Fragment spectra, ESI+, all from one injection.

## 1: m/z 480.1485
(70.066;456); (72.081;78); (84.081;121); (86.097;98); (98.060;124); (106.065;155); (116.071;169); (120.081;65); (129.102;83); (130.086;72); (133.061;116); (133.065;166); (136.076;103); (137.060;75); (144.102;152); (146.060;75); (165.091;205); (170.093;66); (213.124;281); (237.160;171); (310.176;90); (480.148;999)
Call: By mass alone: 170.093 C7H12N3O2+, 144.102 C7H14NO2+, 137.060 C8H9O2+, 136.076 C8H10NO+, 130.086 C6H12NO2+, 129.102 C6H13N2O+, 120.081 C8H10N+, 116.071 C5H10NO2+, 106.065 C7H8N+, 98.060 C5H8NO+, 86.097 C5H12N+, 84.081 C5H10N+, 72.081 C4H10N+, 70.066 C4H8N+. It comes off at 2.0 min.

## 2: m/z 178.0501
(58.066;30); (73.029;46) "C3H5O2+"; (91.054;34); (95.049;80) "C6H7O+ loss of C3HNO2"; (105.034;114) "C7H5O+ loss of C2H3NO2"; (115.076;30); (117.034;59) "C8H5O+ loss of CH3NO2"; (119.049;87) "C8H7O+ loss of CHNO2"; (119.086;59); (122.060;109) "C7H8NO+ loss of C2O2"; (131.974;82); (133.065;23); (133.101;108); (135.032;61); (137.060;28); (145.029;91); (146.032;28); (149.024;32); (150.055;936) "C8H8NO2+ loss of CO"; (151.058;97); (161.096;28); (178.050;999) "precursor"
Call: Likely formula C9H7NO3 ([M+H]+, ion C9H8NO3+). (p = 0.77). It comes off at 2.2 min.
Candidates for C9H7NO3 [M+H]+, with the chance of each: 0.18 5-Methoxyisatin, COc1ccc2c(c1)C(=O)C(=O)N2 | 0.82 none of these

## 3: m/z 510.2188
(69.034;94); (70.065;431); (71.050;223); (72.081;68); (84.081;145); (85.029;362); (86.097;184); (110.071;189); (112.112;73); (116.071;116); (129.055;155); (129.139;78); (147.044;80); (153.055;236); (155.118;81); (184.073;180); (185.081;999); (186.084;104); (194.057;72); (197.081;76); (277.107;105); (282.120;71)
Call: By mass alone: 155.118 C8H15N2O+, 153.055 C8H9O3+, 129.139 C7H17N2+, 129.055 C6H9O3+, 116.071 C5H10NO2+, 112.112 C7H14N+, 110.071 C5H8N3+, 86.097 C5H12N+, 85.029 C4H5O2+, 84.081 C5H10N+, 72.081 C4H10N+, 71.050 C4H7O+, 70.065 C4H8N+, 69.034 C4H5O+. It comes off at 2.2 min.

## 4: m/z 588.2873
(70.065;999) "C4H8N+"; (71.069;56); (72.081;80) "C4H10N+"; (84.045;54) "C4H6NO+"; (86.097;486) "C5H12N+"; (101.071;42) "C4H9N2O+"; (110.071;65) "C5H8N3+"; (116.071;63) "C5H10NO2+"; (147.077;42) "C5H11N2O3+"; (177.055;124) "C10H9O3+"; (199.108;315) "C9H15N2O3+"; (213.088;72) "C9H13N2O4+"; (213.123;75) "C10H17N2O3+"; (227.103;367) "C10H15N2O4+"; (231.098;126) "C9H15N2O5+"; (265.154;57) "C14H21N2O3+"; (277.129;59); (305.125;58) "C14H17N4O4+"; (310.177;41) "C15H24N3O4+"; (328.151;98) "C14H22N3O6+"; (346.161;450) "C14H24N3O7+"; (347.165;59)
Call: [M+H]+ of C25H41N5O11; a weak lead is CC(C)CC(N)C(=O)N1CCCC1C(=O)NC(CCC(=O)O)C(=O)NC(C(=O)NC(CCC(=O)O)C(=O)O)C(C)O or something close to it. Likely class: Polypeptides. (p = 0.52). It comes off at 2.3 min.

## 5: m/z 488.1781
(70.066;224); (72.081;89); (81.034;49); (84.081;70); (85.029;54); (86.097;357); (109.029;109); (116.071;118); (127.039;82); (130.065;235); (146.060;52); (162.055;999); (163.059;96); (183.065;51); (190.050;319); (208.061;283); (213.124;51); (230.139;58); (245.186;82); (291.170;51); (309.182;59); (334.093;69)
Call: By mass alone: 130.065 C9H8N+, 127.039 C6H7O3+, 116.071 C5H10NO2+, 109.029 C6H5O2+, 86.097 C5H12N+, 85.029 C4H5O2+, 84.081 C5H10N+, 72.081 C4H10N+, 70.066 C4H8N+. It comes off at 1.9 min.

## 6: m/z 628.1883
(70.065;608); (85.029;114) "C4H5O2+"; (86.097;236); (91.890;100); (106.029;174); (106.065;999); (107.068;101); (116.071;122); (124.040;770); (145.028;153) "C9H5O2+"; (160.043;255); (164.053;102); (174.055;223) "C10H8NO2+"; (177.055;901) "C10H9O3+"; (178.058;167); (181.050;497) "C9H9O4+"; (192.048;113); (268.082;879) "C12H14NO6+"; (269.086;136); (279.171;519); (280.174;103); (350.117;250)
Call: Ion formula probably C27H34NO16+. (p = 0.88). It comes off at 2.1 min.

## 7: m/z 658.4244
(70.066;343) "C4H8N+"; (72.081;305) "C4H10N+"; (86.097;250) "C5H12N+"; (98.060;146) "C5H8NO+"; (106.065;356) "C7H8N+"; (110.071;78) "C5H8N3+"; (115.087;367) "C5H11N2O+"; (116.071;85) "C5H10NO2+"; (137.060;315) "C8H9O2+"; (143.118;140) "C7H15N2O+"; (147.044;83) "C9H7O2+"; (160.043;78); (171.113;77) "C8H15N2O2+"; (174.055;95) "C10H8NO2+"; (175.119;141) "C6H15N4O2+"; (192.048;48); (213.124;142) "C10H17N2O3+"; (293.150;999) "C15H21N2O4+"; (294.153;59); (310.177;136) "C15H24N3O4+"; (311.147;50) "C12H19N6O4+"; (350.118;71)
Call: Likely formula C29H55N9O8 ([M+H]+, ion C29H56N9O8+). This scan alone may not settle the call. (p = 0.91). It comes off at 2.1 min.

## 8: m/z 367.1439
(87.026;55) "C4H7S+"; (106.065;999) "C7H8N+"; (107.069;69); (114.037;58) "C5H8NS+"; (118.065;54) "C8H8N+"; (146.060;83) "C9H8NO+"; (147.092;68) "C9H11N2+"; (151.087;44) "C8H11N2O+"; (160.043;358) "C6H10NO2S+"; (163.087;428) "C9H11N2O+"; (173.071;70) "C10H9N2O+"; (174.059;74) "C7H12NO2S+"; (175.087;76) "C10H11N2O+"; (189.069;56); (191.082;458) "C10H11N2O2+"; (192.085;52); (201.066;72); (208.108;314) "C10H14N3O2+"; (259.072;65) "C13H11N2O4+"; (307.111;85) "C15H19N2O3S+ loss of CH4N2O"; (324.138;82) "C15H22N3O3S+ loss of HNCO"; (333.091;160)
Call: Likely formula C16H22N4O4S ([M+H]+, ion C16H23N4O4S+). (p = 0.71). It comes off at 1.9 min.
Candidates, with the chance of each: 0.19 Ampicillin, CC1(C)SC2C(NC(=O)C(N)c3ccccc3)C(=O)N2C1C(=O)O as [M+NH4]+ | 0.07 CC1(C)SC(C(NC(=O)C(N)c2ccccc2)C(N)=O)NC1C(=O)O as [M+H]+ (in silico) | 0.74 none of these

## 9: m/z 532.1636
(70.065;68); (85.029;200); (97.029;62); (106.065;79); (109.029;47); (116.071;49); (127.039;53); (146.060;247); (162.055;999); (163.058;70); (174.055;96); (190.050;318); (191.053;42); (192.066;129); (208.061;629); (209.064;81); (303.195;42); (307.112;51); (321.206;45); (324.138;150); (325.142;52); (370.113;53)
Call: By mass alone: 127.039 C6H7O3+, 106.065 C7H8N+, 97.029 C5H5O2+, 85.029 C4H5O2+, 70.065 C4H8N+. It comes off at 1.9 min.

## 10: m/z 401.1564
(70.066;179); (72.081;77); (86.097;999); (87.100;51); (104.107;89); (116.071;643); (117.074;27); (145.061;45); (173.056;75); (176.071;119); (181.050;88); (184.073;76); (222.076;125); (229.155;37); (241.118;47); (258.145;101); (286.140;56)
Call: Formula candidates: C17H25N2O9+ (score 0.14, explains 81%). By mass alone: 173.056 C6H9N2O4+, 116.071 C5H10NO2+, 104.107 C5H14NO+, 86.097 C5H12N+, 72.081 C4H10N+, 70.066 C4H8N+. It comes off at 2.1 min.

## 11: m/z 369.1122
(70.065;231) "C4H8N+"; (84.081;132) "C5H10N+"; (86.097;129) "C5H12N+"; (106.065;161) "C7H8N+"; (114.037;127) "C5H8NS+"; (116.071;129) "C5H10NO2+"; (128.053;235) "C6H10NS+"; (136.076;194) "C8H10NO+"; (145.029;172) "C9H5O2+"; (146.060;134) "C9H8NO+"; (147.092;150) "C9H11N2+"; (160.043;999) "C6H10NO2S+"; (162.055;141) "C9H8NO2+"; (174.059;299) "C7H12NO2S+"; (175.039;264) "C10H7O3+"; (175.087;142) "C10H11N2O+"; (177.055;518) "C10H9O3+"; (181.050;263) "C9H9O4+"; (206.081;155) "C11H12NO3+"; (207.065;452) "C11H11O4+"; (307.112;117) "C15H19N2O3S+ loss of CH2O3"; (325.122;145) "C15H21N2O4S+ loss of CO2"
Call: Likely formula C16H20N2O6S ([M+H]+, ion C16H21N2O6S+). (p = 0.74). It comes off at 2.4 min.
Candidates for C16H20N2O6S [M+H]+, with the chance of each: 0.39 Penicilloic V Acid, CC1(C)SC(C(NC(=O)COc2ccccc2)C(=O)O)NC1C(=O)O | 0.04 CC1(C)SC(C(NC(=O)C(O)c2ccccc2)C(=O)O)NC1C(=O)O | 0.57 none of these

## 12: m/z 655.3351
(70.066;162) "C4H8N+"; (72.081;73) "C4H10N+"; (84.045;72) "C4H6NO+"; (84.081;135) "C5H10N+"; (85.029;74) "C4H5O2+"; (98.097;119) "C6H12N+"; (100.076;153) "C5H10NO+"; (103.039;77) "C4H7O3+"; (109.029;67) "C6H5O2+"; (112.112;225) "C7H14N+"; (119.049;177) "C8H7O+"; (120.057;183) "C8H8O+•"; (126.055;72) "C6H8NO2+"; (127.039;166) "C6H7O3+"; (129.139;110) "C7H17N2+"; (138.055;125) "C7H8NO2+"; (155.118;391) "C8H15N2O+"; (212.176;76) "C11H22N3O+"; (229.203;125) "C11H25N4O+"; (251.071;153) "C16H11O3+"; (265.086;999) "C17H13O3+"; (266.090;112)
Call: Likely formula C34H46N4O9 ([M+H]+, ion C34H47N4O9+). This scan alone may not settle the call. (p = 0.72). It comes off at 2.0 min.

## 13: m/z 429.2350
(55.055;45) "C4H7+"; (70.065;483) "C4H8N+"; (72.081;999) "C4H10N+"; (73.084;47); (74.060;289) "C3H8NO+"; (84.081;57) "C5H10N+"; (85.029;46) "C4H5O2+"; (86.097;287) "C5H12N+"; (114.055;38); (116.071;360) "C5H10NO2+"; (129.102;94) "C6H13N2O+"; (155.082;86) "C7H11N2O2+"; (173.092;49) "C7H13N2O3+"; (187.108;88) "C8H15N2O3+"; (197.092;280) "C9H13N2O3+"; (215.103;177) "C9H15N2O4+"; (215.139;55) "C10H19N2O3+"; (226.155;43) "C11H20N3O2+"; (229.155;42) "C11H21N2O3+"; (268.166;90) "C13H22N3O3+"; (296.161;154) "C14H22N3O4+"; (314.171;44) "C14H24N3O5+"
Call: Likely formula C19H32N4O7 ([M+H]+, ion C19H33N4O7+). (p = 0.88). It comes off at 2.3 min.

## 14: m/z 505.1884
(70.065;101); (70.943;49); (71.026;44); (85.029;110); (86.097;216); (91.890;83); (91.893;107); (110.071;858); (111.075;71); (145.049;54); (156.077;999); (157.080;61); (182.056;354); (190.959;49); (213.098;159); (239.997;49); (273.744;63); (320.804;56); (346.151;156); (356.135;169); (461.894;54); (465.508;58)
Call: By mass alone: 156.077 C6H10N3O2+, 145.049 C6H9O4+, 110.071 C5H8N3+, 86.097 C5H12N+, 85.029 C4H5O2+, 70.065 C4H8N+. It comes off at 1.7 min.

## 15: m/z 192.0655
(146.060;999) "C9H8NO+ loss of CH2O2"; (147.063;101); (192.066;104) "precursor"
Call: [M+H]+ of C10H9NO3; best candidate, uncertain: 5-hydroxyindole-3-acetic acid, O=C(O)Cc1c[nH]c2ccc(O)cc12. (p = 0.52). It comes off at 2.2 min.
Candidates for C10H9NO3 [M+H]+, with the chance of each: 0.52 5-hydroxyindole-3-acetic acid, O=C(O)Cc1c[nH]c2ccc(O)cc12 | 0.04 (2-oxo-2,3-dihydro-1H-indol-3-yl)acetic acid, O=C(O)CC1C(O)=Nc2ccccc21 | 0.44 none of these

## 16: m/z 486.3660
(70.066;626) "C4H8N+"; (72.081;67) "C4H10N+"; (86.097;241) "C5H12N+"; (120.081;70) "C8H10N+"; (130.065;544) "C9H8N+"; (131.069;37); (136.076;89) "C8H10NO+"; (157.097;209) "C7H13N2O2+"; (157.134;100) "C8H17N2O+"; (167.118;35); (169.134;31); (172.076;147) "C11H10NO+"; (176.071;142) "C10H10NO2+"; (185.092;156) "C8H13N2O3+"; (185.129;111) "C9H17N2O2+"; (215.139;999) "C10H19N2O3+"; (216.143;106); (284.161;64) "C13H22N3O4+"; (302.171;192) "C13H24N3O5+"; (311.139;137); (338.124;55); (380.134;31)
Call: Likely formula C24H47N5O5 ([M+H]+, ion C24H48N5O5+). Likely class: Polypeptides. This scan alone may not settle the call. (p = 0.80). It comes off at 2.2 min.

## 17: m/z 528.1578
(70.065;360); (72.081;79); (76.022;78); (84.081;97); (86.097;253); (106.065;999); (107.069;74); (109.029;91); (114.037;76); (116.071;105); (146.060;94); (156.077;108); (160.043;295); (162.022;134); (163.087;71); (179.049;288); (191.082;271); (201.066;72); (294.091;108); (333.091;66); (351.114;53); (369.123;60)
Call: By mass alone: 156.077 C6H10N3O2+, 116.071 C5H10NO2+, 109.029 C6H5O2+, 106.065 C7H8N+, 86.097 C5H12N+, 84.081 C5H10N+, 72.081 C4H10N+, 70.065 C4H8N+. It comes off at 2.4 min.

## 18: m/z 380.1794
(70.066;347) "C4H8N+"; (81.070;216) "C6H9+"; (84.081;227) "C5H10N+"; (86.097;298) "C5H12N+"; (93.070;194) "C7H9+"; (95.086;248) "C7H11+"; (109.101;323) "C8H13+"; (116.071;222) "C5H10NO2+"; (119.086;428) "C9H11+"; (120.081;531) "C8H10N+"; (133.101;297) "C10H13+"; (137.096;187) "C9H13O+"; (170.043;216) "C5H9NNaO4+"; (177.055;227) "C10H9O3+"; (225.164;195); (243.175;234); (271.169;710); (283.127;404) "C11H20N2NaO5+ loss of C5H7NO"; (289.180;598); (317.175;995); (345.170;404); (380.180;999) "precursor"
Call: Likely formula C16H27N3O6 ([M+Na]+, ion C16H27N3NaO6+). This scan alone may not settle the call. (p = 0.92). It comes off at 2.4 min.

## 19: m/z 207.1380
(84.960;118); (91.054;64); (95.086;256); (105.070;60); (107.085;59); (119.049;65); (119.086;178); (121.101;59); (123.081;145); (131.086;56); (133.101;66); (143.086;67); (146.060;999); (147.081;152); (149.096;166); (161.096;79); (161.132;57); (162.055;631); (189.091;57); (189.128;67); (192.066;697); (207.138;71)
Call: Composition C13H19O2+; not identified further. Much of the strong signal is not assigned to this ion. It comes off at 2.3 min.

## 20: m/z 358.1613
(70.065;93) "C4H8N+"; (72.081;62) "C4H10N+"; (74.024;110) "C2H4NO2+"; (84.045;210) "C4H6NO+"; (86.097;575) "C5H12N+"; (88.039;300) "C3H6NO2+"; (102.055;92) "C4H8NO2+"; (105.034;212) "C7H5O+"; (114.055;52) "C5H8NO2+"; (116.034;195) "C4H6NO3+"; (116.071;125) "C5H10NO2+"; (129.066;100) "C5H9N2O2+"; (132.102;33); (134.045;999) "C4H8NO4+"; (135.048;46); (141.066;74) "C6H9N2O2+"; (163.076;717) "C10H11O2+"; (183.113;57) "C9H15N2O2+"; (197.129;618) "C10H17N2O2+"; (198.132;54); (225.124;100) "C11H17N2O3+"; (229.119;38)
Call: Likely formula C15H23N3O7 ([M+H]+, ion C15H24N3O7+). (p = 0.88). It comes off at 1.8 min.
Candidates, with the chance of each: 0.16 CC(C)CC(NC(=O)C1CCC(=O)N1)C(=O)NC(CC(=O)O)C(=O)O as [M+H]+ (in silico) | 0.04 Glu-Leu-Asp, CC(C)CC(NC(=O)C(N)CCC(=O)O)C(=O)NC(CC(=O)O)C(=O)O as [M+H-H2O]+ | 0.80 none of these

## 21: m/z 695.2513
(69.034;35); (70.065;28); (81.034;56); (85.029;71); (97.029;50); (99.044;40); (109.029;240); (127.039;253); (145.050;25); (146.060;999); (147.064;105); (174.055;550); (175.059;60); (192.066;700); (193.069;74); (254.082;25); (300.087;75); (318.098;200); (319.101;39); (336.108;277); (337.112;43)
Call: By mass alone: 127.039 C6H7O3+, 109.029 C6H5O2+, 85.029 C4H5O2+, 81.034 C5H5O+. It comes off at 2.0 min.

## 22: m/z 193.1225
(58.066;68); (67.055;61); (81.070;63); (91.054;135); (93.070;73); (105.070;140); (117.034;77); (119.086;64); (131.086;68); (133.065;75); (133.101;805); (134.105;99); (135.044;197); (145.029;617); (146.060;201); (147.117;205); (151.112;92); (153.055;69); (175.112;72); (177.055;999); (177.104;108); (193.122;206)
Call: Composition C12H17O2+; not identified further. Much of the strong signal is not assigned to this ion. It comes off at 2.1 min.

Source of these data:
Source: Mus musculus
Instrument: Q Exactive
Sample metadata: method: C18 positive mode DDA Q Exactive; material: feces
Title: Maternal Infant Mouse Antibiotics
Tags: antibiotics, milk
